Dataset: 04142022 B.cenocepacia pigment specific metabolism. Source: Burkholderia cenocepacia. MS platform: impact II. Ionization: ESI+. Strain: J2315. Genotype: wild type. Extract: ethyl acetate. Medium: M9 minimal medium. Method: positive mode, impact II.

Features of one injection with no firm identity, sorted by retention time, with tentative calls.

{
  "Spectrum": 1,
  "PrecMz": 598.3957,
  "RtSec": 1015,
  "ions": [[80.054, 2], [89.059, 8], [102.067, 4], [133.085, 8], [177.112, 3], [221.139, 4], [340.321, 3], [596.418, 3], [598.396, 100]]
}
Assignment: Small ions: 89.059 C4H9O2+. Commonly read as 89.059 (polyethylene glycol unit), though other structures fit. Formula candidates: C32H56NO9+, score 0.15. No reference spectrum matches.

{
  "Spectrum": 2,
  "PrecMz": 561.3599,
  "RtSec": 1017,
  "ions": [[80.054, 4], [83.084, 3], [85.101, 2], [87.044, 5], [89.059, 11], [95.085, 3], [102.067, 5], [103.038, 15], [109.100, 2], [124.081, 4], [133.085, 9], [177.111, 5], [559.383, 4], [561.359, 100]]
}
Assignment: Best ion formula, uncertain: C25H49N6O8+. The call may need more than this one scan. Confidence 0.63.
Possible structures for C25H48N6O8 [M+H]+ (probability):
  deferoxamine, CC(=O)N(O)CCCCCNC(=O)CCC(=O)N(O)CCCCCNC(=O)CCC(=O)N(O)CCCCCN, p=46%
  something else, p=54%

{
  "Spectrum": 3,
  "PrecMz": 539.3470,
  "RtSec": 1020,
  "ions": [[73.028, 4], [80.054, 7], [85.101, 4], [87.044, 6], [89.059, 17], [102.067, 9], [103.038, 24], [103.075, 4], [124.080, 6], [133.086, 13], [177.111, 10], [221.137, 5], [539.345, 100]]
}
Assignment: Small ions: 103.038 C4H7O3+, 89.059 C4H9O2+, 87.044 C4H7O2+. Commonly read as 89.059 (polyethylene glycol unit), though other structures fit. No formula scored well. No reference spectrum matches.

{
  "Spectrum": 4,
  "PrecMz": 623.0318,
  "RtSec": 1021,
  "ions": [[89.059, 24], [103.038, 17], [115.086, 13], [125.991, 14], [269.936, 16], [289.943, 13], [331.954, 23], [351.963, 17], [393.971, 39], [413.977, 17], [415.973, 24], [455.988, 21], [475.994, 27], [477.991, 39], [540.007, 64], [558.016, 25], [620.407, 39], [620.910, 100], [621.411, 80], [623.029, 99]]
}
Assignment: Small ions: 115.086 C5H11N2O+, 103.038 C4H7O3+, 89.059 C4H9O2+. Commonly read as 89.059 (polyethylene glycol unit), though other structures fit. No formula scored well. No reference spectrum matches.

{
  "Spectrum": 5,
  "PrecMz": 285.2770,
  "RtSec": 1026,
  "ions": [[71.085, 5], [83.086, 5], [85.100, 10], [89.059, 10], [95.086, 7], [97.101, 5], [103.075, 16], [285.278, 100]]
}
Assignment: [M+H]+ of C18H36O2; a weak lead is stearic acid, CCCCCCCCCCCCCCCCCC(=O)O or something close to it. Likely class: Fatty Acyls. Confidence 0.54.
Possible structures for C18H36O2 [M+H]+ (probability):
  stearic acid, CCCCCCCCCCCCCCCCCC(=O)O, p=54%
  7,15-dimethylhexadecanoic acid, CC(C)CCCCCCCC(C)CCCCCC(=O)O, p=3%
  10,15-dimethylhexadecanoic acid, CC(C)CCCCC(C)CCCCCCCCC(=O)O, p=3%
  something else, p=40%

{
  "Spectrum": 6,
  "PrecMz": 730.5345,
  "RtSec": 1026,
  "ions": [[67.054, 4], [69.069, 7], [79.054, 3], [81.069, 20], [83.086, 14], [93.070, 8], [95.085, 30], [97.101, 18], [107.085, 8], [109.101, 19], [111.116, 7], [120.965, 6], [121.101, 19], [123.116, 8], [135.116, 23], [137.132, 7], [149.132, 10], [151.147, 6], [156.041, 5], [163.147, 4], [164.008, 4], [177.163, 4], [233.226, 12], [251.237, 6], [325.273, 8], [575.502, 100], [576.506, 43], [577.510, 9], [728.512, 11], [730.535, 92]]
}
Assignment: Best ion formula, uncertain: C40H77NO8P+.

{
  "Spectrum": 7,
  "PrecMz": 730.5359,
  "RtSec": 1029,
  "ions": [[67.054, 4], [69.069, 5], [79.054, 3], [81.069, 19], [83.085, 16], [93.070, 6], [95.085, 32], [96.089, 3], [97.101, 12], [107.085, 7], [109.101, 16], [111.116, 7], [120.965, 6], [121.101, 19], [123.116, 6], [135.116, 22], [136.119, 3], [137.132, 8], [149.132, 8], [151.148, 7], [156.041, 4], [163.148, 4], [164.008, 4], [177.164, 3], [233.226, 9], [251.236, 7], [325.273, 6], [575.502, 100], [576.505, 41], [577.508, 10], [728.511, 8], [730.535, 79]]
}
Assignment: Fragments: 575.502 C37H67O4+, 135.116 C10H15+, 95.085 C7H11+. Best ion formula, uncertain: C40H77NO8P+. Confidence 0.86.

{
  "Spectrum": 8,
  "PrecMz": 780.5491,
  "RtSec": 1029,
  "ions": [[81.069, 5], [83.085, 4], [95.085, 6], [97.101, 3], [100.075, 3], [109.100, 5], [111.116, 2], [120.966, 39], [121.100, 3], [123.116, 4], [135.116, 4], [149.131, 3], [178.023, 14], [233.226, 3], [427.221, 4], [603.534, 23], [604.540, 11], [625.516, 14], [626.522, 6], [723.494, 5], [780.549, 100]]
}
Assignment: The ion is C42H80NNaO8P+. Confidence 0.91.

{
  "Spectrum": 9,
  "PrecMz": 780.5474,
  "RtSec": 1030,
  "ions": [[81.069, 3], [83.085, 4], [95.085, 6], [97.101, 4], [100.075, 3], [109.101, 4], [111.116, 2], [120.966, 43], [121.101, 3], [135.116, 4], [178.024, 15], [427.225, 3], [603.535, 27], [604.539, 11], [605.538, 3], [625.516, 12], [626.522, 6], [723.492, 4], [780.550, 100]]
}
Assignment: The ion is C42H80NNaO8P+. Confidence 0.91.

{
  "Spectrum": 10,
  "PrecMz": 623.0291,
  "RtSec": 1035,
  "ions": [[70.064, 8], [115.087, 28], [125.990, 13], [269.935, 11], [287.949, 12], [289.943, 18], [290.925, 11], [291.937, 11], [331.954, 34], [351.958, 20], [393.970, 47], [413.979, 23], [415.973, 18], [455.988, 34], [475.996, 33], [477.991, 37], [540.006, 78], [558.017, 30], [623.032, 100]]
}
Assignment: Small ions: 115.087 C5H11N2O+, 70.064 C4H8N+. No formula scored well. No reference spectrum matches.

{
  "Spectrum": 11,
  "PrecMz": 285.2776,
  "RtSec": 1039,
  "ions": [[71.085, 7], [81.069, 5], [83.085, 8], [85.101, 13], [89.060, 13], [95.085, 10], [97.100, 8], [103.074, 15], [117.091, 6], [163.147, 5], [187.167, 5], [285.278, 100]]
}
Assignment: Peaks explained: 103.074 C5H11O2+, 97.100 C7H13+, 95.085 C7H11+, 85.101 C6H13+. [M+H]+ of C18H36O2; a weak lead is stearic acid, CCCCCCCCCCCCCCCCCC(=O)O or something close to it. Likely class: Fatty Acyls. Confidence 0.55.
Possible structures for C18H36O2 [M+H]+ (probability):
  stearic acid, CCCCCCCCCCCCCCCCCC(=O)O, p=55%
  7,15-dimethylhexadecanoic acid, CC(C)CCCCCCCC(C)CCCCCC(=O)O, p=3%
  10,15-dimethylhexadecanoic acid, CC(C)CCCCC(C)CCCCCCCCC(=O)O, p=3%
  something else, p=39%

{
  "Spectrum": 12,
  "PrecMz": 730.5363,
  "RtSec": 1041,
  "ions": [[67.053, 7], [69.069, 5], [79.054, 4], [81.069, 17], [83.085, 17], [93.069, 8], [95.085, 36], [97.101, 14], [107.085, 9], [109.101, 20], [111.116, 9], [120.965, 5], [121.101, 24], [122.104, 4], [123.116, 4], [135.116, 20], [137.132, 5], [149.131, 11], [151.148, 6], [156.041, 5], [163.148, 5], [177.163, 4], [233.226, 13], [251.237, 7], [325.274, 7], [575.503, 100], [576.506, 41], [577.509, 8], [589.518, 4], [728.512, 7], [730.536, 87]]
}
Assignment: Peaks explained: 575.503 C37H67O4+, 121.101 C9H13+, 95.085 C7H11+. Best ion formula, uncertain: C40H77NO8P+.

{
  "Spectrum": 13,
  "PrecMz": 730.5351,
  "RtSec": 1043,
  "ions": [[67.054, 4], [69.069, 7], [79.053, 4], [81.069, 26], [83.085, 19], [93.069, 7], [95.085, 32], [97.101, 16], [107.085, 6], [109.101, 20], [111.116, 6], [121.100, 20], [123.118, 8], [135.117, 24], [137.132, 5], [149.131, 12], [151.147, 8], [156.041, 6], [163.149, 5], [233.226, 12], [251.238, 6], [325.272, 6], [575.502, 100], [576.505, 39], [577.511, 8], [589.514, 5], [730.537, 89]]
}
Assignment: Main product ions: 575.502 C37H67O4+, 135.117 C10H15+, 95.085 C7H11+, 81.069 C6H9+. Best ion formula, uncertain: C40H77NO8P+.

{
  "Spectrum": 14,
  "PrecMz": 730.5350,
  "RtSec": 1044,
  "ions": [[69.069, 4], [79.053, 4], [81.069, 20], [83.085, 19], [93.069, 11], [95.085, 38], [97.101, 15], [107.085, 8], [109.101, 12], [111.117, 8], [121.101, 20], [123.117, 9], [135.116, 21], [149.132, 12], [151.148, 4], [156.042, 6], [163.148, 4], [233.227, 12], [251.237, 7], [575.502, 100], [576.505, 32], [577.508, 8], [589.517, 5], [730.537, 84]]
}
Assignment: Peaks explained: 575.502 C37H67O4+, 135.116 C10H15+, 121.101 C9H13+, 95.085 C7H11+. Best ion formula, uncertain: C40H77NO8P+. Likely class: Glycerophospholipids. Confidence 0.86.

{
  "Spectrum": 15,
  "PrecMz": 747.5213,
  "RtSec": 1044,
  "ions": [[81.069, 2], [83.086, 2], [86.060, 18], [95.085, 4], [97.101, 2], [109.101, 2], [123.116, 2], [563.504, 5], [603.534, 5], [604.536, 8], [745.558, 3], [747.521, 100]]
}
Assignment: Small ions: 109.101 C8H13+, 97.101 C7H13+, 86.060 C4H8NO+. No formula scored well. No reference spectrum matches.

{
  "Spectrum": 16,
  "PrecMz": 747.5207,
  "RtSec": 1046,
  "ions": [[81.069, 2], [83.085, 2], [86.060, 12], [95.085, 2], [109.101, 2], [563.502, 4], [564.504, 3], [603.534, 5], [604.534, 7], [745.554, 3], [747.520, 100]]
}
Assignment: Small ions: 95.085 C7H11+, 86.060 C4H8NO+, 83.085 C6H11+. No formula scored well. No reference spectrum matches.
